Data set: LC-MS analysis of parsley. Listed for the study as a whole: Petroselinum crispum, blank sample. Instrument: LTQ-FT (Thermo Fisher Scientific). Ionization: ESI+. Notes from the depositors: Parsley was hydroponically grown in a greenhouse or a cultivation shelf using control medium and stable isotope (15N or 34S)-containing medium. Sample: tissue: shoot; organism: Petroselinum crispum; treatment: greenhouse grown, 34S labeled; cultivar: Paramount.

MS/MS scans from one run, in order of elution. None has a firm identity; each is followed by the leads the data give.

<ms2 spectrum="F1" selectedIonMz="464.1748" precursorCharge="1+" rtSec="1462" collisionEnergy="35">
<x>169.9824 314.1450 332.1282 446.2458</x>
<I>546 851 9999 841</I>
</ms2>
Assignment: Unassigned.

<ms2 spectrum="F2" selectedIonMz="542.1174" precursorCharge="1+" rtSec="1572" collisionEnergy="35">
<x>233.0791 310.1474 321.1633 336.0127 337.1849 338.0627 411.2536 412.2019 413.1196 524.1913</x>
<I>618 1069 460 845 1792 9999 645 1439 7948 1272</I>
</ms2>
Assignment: Candidate ion formulas, none certain: C19H30NO13P2+, score 0.29.

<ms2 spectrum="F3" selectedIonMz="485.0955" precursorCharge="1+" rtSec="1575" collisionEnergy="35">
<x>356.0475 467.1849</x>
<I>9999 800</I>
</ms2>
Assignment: Not annotated.

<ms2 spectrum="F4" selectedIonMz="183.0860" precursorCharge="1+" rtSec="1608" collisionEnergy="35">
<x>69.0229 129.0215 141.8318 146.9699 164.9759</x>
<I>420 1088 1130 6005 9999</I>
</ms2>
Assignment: Likely inorganic or metal-containing ion. (p = 0.80) The spectrum may be mixed.

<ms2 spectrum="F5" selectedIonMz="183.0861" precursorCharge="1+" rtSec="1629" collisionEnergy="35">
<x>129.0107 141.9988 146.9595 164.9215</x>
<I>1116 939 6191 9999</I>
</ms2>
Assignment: Best ion formula, uncertain: C6H15O6+. This scan alone may not settle the call. Much of the strong signal is not assigned to this ion. The spectrum may be mixed.

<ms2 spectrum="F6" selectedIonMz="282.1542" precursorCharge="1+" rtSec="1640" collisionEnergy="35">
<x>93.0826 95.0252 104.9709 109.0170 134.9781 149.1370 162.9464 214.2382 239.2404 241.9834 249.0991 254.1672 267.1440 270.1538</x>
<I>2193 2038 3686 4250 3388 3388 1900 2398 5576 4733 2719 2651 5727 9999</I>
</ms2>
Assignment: Not annotated.

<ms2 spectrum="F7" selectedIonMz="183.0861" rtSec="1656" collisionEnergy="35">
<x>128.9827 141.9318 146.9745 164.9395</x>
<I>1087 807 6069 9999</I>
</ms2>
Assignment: Best ion formula, uncertain: C6H15O6+. Much of the strong signal is not assigned to this ion. The spectrum may be mixed.

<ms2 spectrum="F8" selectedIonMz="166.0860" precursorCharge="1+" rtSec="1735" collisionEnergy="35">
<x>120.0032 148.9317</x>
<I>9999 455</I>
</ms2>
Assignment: Best ion formula, uncertain: C9H12NO2+. Much of the strong signal is not assigned to this ion. The spectrum may be mixed.
